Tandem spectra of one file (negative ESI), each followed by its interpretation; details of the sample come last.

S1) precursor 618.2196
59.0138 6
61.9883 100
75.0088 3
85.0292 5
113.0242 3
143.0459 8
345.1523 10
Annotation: Small ions: 143.0459 C5H7N2O3-, 85.0292 C4H5O2-, 59.0138 C2H3O2-. Formula: undetermined. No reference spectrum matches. Energy setting: 27.5.

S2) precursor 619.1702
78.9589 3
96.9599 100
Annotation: C26H35O15S-; most likely C26H36O15S as [M-H]-. No structure assigned. (p = 0.71). Energy setting: 27.5.
Assigned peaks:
  96.9599 HO4S-

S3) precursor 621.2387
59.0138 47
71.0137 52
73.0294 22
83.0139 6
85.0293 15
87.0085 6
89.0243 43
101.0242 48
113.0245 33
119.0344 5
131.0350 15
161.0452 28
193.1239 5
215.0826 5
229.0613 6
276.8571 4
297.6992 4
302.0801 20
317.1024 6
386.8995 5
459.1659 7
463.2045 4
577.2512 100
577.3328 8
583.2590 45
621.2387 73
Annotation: Losses from the precursor: CO2 to 577.2512. Small ions: 113.0245 C5H5O3-, 101.0242 C4H5O3-, 89.0243 C3H5O3-, 87.0085 C3H3O3-, 85.0293 C4H5O2-, 83.0139 C4H3O2-, 73.0294 C3H5O2-, 71.0137 C3H3O2-, 59.0138 C2H3O2-. Formula: undetermined. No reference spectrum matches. Energy setting: 27.5.

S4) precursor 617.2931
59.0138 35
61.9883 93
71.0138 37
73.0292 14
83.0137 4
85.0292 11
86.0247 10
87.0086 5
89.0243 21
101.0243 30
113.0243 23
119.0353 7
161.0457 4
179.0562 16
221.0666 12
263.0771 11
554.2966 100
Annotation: Small ions: 119.0353 C4H7O4-, 113.0243 C5H5O3-, 101.0243 C4H5O3-, 89.0243 C3H5O3-, 86.0247 C3H4NO2-, 85.0292 C4H5O2-, 73.0292 C3H5O2-, 71.0138 C3H3O2-, 59.0138 C2H3O2-. Formula candidates: C28H45N2O13- (96% of fragment height). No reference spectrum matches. Energy setting: 27.5.

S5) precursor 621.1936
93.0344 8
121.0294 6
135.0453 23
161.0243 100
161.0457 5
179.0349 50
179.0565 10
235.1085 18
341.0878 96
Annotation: Formula candidates: C28H33N2O14- (86% of fragment height). The first would be C28H34N2O14 as [M-H]-. If C28H33N2O14-: fragment formulas: 341.0878 C15H17O9-, 235.1085 C12H15N2O3-, 179.0565 C6H11O6-, 179.0349 C9H7O4-, 161.0457 C6H9O5-, 161.0243 C9H5O3-, 135.0453 C8H7O2-, 121.0294 C7H5O2-, 93.0344 C6H5O-. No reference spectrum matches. Energy setting: 27.5.

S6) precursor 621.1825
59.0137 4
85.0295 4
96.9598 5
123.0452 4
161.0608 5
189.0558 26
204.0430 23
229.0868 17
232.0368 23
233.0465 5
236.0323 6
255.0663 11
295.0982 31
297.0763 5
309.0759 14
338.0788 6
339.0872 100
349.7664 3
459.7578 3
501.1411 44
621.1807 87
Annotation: Best ion formula, uncertain: C29H33O15-. (p = 0.70). Energy setting: 27.5.
Assigned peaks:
  59.0137 C2H3O2-
  123.0452 C7H7O2-
  161.0608 C10H9O2-
  189.0558 C11H9O3-
  204.0430 C11H8O4-•
  229.0868 C14H13O3-
  233.0465 C12H9O5-
  255.0663 C15H11O4-
  295.0982 C18H15O4-
  339.0872 C19H15O6-
  501.1411 C25H25O11-
  621.1807 C29H33O15- (precursor)

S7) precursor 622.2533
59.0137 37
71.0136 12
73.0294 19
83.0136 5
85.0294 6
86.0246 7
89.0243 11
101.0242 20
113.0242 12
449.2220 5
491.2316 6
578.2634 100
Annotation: Losses from the precursor: CO2 to 578.2634. Small ions: 113.0242 C5H5O3-, 101.0242 C4H5O3-, 89.0243 C3H5O3-, 86.0246 C3H4NO2-, 85.0294 C4H5O2-, 83.0136 C4H3O2-, 73.0294 C3H5O2-, 71.0136 C3H3O2-, 59.0137 C2H3O2-. Formula: undetermined. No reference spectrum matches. Energy setting: 27.5.

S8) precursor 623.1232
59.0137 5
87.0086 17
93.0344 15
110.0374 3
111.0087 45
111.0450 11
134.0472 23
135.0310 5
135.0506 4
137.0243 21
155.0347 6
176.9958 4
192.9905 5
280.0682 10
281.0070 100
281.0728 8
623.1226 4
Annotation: Small ions: 134.0472 C5H4N5-, 111.0450 C6H7O2-, 111.0087 C5H3O3-, 93.0344 C6H5O-, 87.0086 C3H3O3-, 59.0137 C2H3O2-. Formula: undetermined. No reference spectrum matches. Energy setting: 27.5.

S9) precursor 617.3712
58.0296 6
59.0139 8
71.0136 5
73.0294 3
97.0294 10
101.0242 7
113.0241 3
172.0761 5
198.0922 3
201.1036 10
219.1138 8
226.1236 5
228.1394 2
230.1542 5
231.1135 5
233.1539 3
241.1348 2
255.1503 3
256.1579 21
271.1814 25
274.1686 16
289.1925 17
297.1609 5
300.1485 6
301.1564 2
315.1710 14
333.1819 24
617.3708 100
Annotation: Small ions: 113.0241 C5H5O3-, 101.0242 C4H5O3-, 97.0294 C5H5O2-, 73.0294 C3H5O2-, 71.0136 C3H3O2-, 59.0139 C2H3O2-, 58.0296 C2H4NO-. Formula candidates: C36H49N4O5- (96% of fragment height). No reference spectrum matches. Energy setting: 27.5.

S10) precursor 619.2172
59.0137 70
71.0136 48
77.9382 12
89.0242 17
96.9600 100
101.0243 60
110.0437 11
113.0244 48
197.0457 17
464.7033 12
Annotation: Small ions: 113.0244 C5H5O3-, 101.0243 C4H5O3-, 89.0242 C3H5O3-, 71.0136 C3H3O2-, 59.0137 C2H3O2-. Formula: undetermined. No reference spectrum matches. Energy setting: 27.5.

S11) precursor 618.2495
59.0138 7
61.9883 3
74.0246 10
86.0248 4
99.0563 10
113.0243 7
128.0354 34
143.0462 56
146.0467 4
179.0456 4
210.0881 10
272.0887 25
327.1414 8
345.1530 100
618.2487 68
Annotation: Best ion formula, uncertain: C30H40N3O9S-. (p = 0.68). Energy setting: 27.5.
Assigned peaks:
  59.0138 C2H3O2-
  74.0246 C2H4NO2-
  99.0563 C4H7N2O-
  113.0243 C5H5O3-
  128.0354 C5H6NO3-
  143.0462 C5H7N2O3-
  179.0456 C8H7N2O3-
  210.0881 C9H12N3O3-
  272.0887 C10H14N3O6-
  327.1414 C11H23N2O9-
  345.1530 C20H25O3S-
  618.2487 C30H40N3O9S- (precursor)

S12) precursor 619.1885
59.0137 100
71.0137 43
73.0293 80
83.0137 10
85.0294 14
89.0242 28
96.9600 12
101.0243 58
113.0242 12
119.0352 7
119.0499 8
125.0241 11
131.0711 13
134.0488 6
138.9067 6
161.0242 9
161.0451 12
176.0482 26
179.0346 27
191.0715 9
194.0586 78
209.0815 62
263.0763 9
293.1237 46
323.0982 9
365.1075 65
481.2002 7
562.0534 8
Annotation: C26H35O17-; most likely C26H36O17 as [M-H]-. No structure assigned. (p = 0.84). Energy setting: 27.5.
Assigned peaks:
  59.0137 C2H3O2-
  71.0137 C3H3O2-
  73.0293 C3H5O2-
  83.0137 C4H3O2-
  85.0294 C4H5O2-
  89.0242 C3H5O3-
  101.0243 C4H5O3-
  113.0242 C5H5O3-
  119.0352 C4H7O4-
  119.0499 C8H7O-
  125.0241 C6H5O3-
  131.0711 C6H11O3-
  161.0242 C9H5O3-
  161.0451 C6H9O5-
  176.0482 C10H8O3-•
  179.0346 C9H7O4-
  191.0715 C11H11O3-
  194.0586 C10H10O4-•
  209.0815 C11H13O4-
  293.1237 C12H21O8-
  323.0982 C12H19O10-
Structure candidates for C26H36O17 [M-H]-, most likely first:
  COc1cc(C=CCO)cc(OC)c1OC1OC(COC2OC(COC(=O)CC(=O)O)C(O)C(O)C2O)C(O)C(O)C1O (in silico) 0.20
  none of these 0.80

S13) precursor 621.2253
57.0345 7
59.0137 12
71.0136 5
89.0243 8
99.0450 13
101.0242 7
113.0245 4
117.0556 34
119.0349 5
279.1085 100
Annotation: Small ions: 117.0556 C5H9O3-, 101.0242 C4H5O3-, 99.0450 C5H7O2-, 89.0243 C3H5O3-, 59.0137 C2H3O2-, 57.0345 C3H5O-. Formula: undetermined. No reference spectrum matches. Energy setting: 27.5.

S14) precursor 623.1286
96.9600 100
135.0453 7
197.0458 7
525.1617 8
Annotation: Reads as inorganic or metal-containing ion. (p = 0.80). Energy setting: 27.5.

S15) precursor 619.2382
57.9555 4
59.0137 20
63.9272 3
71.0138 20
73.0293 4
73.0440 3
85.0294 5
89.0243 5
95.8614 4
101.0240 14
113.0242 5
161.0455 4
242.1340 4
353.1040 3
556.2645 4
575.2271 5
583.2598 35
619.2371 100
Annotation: Small ions: 113.0242 C5H5O3-, 89.0243 C3H5O3-, 85.0294 C4H5O2-, 73.0293 C3H5O2-, 71.0138 C3H3O2-, 59.0137 C2H3O2-. Formula: undetermined. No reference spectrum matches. Energy setting: 27.5.

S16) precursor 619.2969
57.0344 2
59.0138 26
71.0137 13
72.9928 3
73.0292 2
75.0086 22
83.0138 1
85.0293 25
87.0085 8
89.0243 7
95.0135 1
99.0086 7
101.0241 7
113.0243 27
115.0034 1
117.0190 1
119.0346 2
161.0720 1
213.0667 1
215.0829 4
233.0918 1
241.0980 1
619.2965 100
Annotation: C29H47O14-; most likely C29H48O14 as [M-H]-. No structure assigned. (p = 0.83). Energy setting: 27.5.
Assigned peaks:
  57.0344 C3H5O-
  59.0138 C2H3O2-
  71.0137 C3H3O2-
  72.9928 C2HO3-
  73.0292 C3H5O2-
  75.0086 C2H3O3-
  83.0138 C4H3O2-
  85.0293 C4H5O2-
  87.0085 C3H3O3-
  89.0243 C3H5O3-
  95.0135 C5H3O2-
  99.0086 C4H3O3-
  101.0241 C4H5O3-
  113.0243 C5H5O3-
  115.0034 C4H3O4-
  117.0190 C4H5O4-
  119.0346 C4H7O4-
  619.2965 C29H47O14- (precursor)

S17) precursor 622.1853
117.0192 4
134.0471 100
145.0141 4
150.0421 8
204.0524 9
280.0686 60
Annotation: Small ions: 134.0471 C5H4N5-. Formula candidates: C22H32N5O16- (87% of fragment height). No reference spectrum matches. Energy setting: 27.5.

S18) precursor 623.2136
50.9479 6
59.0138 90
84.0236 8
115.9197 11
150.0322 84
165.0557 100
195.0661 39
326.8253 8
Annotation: Formula candidates: C33H35O12- (75% of fragment height). The first would be C33H36O12 as [M-H]-. If C33H35O12-: assigned ions: 195.0661 C10H11O4-, 165.0557 C9H9O3-, 59.0138 C2H3O2-. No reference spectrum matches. Energy setting: 27.5.

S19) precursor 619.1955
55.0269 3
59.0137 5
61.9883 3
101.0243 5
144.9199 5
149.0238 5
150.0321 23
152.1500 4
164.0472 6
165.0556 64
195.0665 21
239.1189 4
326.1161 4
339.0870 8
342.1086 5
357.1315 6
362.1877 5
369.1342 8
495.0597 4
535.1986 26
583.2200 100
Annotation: Losses from the precursor: HCl to 583.2200. Small ions: 101.0243 C4H5O3-, 59.0137 C2H3O2-. Formula: undetermined. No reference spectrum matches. Energy setting: 27.5.

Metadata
Study organism: Selaginella moellendorffii
Acquired on: Q Exactive
Project: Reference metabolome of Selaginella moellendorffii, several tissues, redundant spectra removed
